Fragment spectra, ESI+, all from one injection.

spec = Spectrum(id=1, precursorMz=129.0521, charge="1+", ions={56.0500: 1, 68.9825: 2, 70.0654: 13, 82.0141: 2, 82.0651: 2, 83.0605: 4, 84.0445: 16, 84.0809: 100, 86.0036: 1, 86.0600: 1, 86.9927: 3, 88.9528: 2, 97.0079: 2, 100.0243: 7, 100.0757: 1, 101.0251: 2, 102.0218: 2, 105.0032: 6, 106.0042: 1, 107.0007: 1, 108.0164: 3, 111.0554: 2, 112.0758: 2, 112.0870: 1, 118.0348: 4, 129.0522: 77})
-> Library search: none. Formula: undetermined. Fragments with one fitting formula: 84.0445 C4H6NO+. Possible markers: 84.0445 (glutamate or glutamine fragment). Elutes at 0.3 min.

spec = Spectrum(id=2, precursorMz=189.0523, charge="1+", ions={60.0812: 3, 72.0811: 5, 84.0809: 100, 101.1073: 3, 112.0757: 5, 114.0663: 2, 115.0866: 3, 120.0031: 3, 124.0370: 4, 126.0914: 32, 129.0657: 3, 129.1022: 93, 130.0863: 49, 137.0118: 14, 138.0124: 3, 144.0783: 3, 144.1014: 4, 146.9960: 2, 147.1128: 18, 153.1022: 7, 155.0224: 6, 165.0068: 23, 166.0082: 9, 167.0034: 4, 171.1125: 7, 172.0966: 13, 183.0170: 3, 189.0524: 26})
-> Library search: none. Formula: undetermined. Fragments with one fitting formula: 112.0757 C6H10NO+, 84.0809 C5H10N+. Possible markers: 84.0809 (lysine or pipecolate immonium). Elutes at 0.3 min.

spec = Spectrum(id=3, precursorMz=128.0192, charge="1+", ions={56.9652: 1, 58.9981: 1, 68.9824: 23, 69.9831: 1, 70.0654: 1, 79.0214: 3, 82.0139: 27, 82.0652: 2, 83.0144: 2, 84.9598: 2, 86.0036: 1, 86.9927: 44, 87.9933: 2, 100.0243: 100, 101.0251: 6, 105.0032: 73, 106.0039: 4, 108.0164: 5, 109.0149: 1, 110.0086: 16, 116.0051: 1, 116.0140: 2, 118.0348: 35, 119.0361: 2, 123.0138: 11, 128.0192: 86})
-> Likely magnesium adduct ion: MgC3H6NO3+. Elutes at 0.3 min.

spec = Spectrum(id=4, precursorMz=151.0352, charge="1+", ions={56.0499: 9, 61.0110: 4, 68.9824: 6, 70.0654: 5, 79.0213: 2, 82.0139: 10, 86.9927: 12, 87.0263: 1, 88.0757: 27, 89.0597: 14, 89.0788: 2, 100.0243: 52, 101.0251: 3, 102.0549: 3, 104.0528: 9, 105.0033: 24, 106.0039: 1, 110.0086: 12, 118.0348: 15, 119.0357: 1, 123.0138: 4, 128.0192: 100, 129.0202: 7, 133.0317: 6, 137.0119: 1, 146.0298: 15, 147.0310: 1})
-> Likely magnesium adduct ion: MgC5H7N2O2+. Elutes at 0.3 min.

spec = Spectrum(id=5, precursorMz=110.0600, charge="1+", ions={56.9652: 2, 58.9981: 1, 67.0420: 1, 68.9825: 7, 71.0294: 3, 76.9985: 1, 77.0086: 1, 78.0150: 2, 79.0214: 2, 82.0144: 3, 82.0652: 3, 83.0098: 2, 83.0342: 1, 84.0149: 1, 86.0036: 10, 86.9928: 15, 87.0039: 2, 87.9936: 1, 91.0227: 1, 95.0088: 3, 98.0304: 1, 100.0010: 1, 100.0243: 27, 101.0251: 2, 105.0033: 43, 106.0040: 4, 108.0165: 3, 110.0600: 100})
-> Composition C6H8NO+; not identified further. A better scan would help confirm this. Elutes at 0.3 min.

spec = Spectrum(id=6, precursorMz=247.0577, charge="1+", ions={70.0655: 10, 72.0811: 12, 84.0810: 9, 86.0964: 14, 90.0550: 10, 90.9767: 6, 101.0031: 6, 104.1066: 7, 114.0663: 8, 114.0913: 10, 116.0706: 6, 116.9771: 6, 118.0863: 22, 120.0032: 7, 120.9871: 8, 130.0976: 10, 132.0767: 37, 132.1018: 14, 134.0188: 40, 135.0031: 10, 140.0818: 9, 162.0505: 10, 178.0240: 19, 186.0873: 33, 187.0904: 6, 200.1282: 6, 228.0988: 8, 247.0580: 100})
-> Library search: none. Formula: undetermined. Fragments with one fitting formula: 140.0818 C6H10N3O+, 130.0976 C5H12N3O+, 118.0863 C5H12NO2+, 116.0706 C5H10NO2+, 114.0913 C6H12NO+, 114.0663 C4H8N3O+, 90.0550 C3H8NO2+, 86.0964 C5H12N+, 84.0810 C5H10N+, 72.0811 C4H10N+, 70.0655 C4H8N+. Possible markers: 84.0810 (lysine or pipecolate immonium), 70.0655 (proline immonium). Elutes at 0.3 min.

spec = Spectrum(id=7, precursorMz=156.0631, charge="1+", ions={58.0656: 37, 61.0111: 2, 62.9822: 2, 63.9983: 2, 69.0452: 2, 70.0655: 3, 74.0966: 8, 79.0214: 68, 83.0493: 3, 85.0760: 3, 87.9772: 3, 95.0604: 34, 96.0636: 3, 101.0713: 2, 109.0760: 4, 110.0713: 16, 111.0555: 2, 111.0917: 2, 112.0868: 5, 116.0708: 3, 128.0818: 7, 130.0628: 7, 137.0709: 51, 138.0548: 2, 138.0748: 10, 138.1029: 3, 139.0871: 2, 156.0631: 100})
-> Composition C5H11NNaO3+; not identified further. Another ion of the same compound would help confirm this. Elutes at 0.3 min.

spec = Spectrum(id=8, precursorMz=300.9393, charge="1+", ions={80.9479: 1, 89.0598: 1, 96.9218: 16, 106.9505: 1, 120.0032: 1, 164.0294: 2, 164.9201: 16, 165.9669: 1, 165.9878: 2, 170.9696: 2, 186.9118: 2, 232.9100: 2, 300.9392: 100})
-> Reads as inorganic or metal-containing ion. Elutes at 0.2 min.

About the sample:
Species: Homo sapiens
MS platform: Q Exactive
Study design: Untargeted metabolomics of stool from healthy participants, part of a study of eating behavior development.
Method: C18 RP-UHPLC, Q Exactive, positive mode
Clinical group: healthy
Extract: ethanol-water (9:1)
Material: stool
Study: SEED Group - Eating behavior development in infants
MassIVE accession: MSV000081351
